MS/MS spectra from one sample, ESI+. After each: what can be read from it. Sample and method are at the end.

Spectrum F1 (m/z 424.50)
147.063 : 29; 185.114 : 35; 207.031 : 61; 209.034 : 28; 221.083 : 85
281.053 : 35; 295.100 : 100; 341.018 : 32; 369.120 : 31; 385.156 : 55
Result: Reads as siloxane background ion. Estimated probability 0.95. Retention 62 s.

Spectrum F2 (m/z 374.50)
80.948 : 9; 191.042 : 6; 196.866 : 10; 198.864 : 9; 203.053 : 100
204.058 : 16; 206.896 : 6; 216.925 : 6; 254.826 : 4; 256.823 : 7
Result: Reads as siloxane background ion. This scan alone may not settle the call. Estimated probability 0.93. Retention 84 s.

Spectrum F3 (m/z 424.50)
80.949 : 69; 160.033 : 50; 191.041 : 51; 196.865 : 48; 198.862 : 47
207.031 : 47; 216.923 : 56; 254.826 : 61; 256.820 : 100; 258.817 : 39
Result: Reads as siloxane background ion. This scan alone may not settle the call. Estimated probability 0.93. Retention 99 s.

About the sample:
Species: Homo sapiens
Mass spectrometer: TripleTOF 5600+
Method: SWATH positive mode
Material: serum
Clinical group: NASH with hepatocellular carcinoma
Project: Metabolomics and Lipidomics Screening Reveal Reprogrammed Signaling Pathways toward Cancer Development in Non-Alcoholic Steatohepatitis
Keywords: NASH, HCC, Cancer, Metabolomics
